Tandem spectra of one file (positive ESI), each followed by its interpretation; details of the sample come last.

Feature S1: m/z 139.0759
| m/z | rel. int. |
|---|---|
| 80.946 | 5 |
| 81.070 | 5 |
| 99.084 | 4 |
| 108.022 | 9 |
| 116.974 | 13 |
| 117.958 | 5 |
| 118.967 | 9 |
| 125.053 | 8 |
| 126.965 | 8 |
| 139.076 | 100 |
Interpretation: Ion formula C8H11O2+; adduct and structure open. A better scan would help confirm this. RT = 536 s

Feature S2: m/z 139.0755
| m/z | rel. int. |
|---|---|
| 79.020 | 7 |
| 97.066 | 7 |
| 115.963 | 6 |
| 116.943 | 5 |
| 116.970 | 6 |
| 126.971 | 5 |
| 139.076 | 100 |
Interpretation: Mass differences fit C2H2O to 97.066. Ion formula probably C8H11O2+. A better scan would help confirm this. RT = 537 s

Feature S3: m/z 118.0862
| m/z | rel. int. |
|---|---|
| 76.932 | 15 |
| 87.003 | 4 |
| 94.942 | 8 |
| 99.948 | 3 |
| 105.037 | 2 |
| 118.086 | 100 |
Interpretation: Ion formula probably C5H12NO2+. RT = 538 s

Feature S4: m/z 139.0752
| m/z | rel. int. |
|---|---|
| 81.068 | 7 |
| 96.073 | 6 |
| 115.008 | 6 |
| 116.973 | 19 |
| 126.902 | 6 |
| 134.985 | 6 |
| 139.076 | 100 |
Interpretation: Ion formula probably C8H11O2+. A better scan would help confirm this. RT = 531 s

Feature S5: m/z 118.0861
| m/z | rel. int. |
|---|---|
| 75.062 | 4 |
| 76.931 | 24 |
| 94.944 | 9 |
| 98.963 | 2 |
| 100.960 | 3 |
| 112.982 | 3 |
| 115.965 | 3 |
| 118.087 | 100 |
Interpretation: Ion formula probably C5H12NO2+. A better scan would help confirm this. RT = 536 s

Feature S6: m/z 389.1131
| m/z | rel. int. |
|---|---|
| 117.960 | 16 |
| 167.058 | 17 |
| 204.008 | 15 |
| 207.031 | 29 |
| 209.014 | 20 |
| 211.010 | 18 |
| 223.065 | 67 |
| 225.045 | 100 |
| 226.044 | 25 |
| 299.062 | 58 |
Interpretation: Formula: undetermined. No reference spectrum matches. RT = 541 s

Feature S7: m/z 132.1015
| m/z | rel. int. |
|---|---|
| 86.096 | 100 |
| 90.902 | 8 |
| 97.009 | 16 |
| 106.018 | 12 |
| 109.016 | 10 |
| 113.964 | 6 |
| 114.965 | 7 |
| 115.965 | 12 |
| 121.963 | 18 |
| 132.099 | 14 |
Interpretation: Mass differences fit CH2O2 to 86.096. Tentatively Leucine, CC(C)CC(N)C(=O)O or a related isomer (C6H13NO2, [M+H]+). Likely class: Carboxylic acids and derivatives. Confidence 0.65. RT = 532 s.
Structure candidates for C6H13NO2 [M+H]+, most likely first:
- 0.65 Leucine, CC(C)CC(N)C(=O)O
- 0.06 Isoleucine, CCC(C)C(N)C(=O)O
- 0.29 something else

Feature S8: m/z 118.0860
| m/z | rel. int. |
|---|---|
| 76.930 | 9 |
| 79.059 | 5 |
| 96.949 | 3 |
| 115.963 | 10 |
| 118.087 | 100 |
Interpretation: Ion formula probably C5H12NO2+. A better scan would help confirm this. RT = 543 s

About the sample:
Mass spectrometer: maXis
Study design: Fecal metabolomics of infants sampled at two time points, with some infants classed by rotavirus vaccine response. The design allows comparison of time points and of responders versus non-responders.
This injection: run type: blank
Dataset: CMI - UVA Fecal Metabolomics 10.11.2018
Keywords: CMI, GNPS, Fecal, Metabolomics
MassIVE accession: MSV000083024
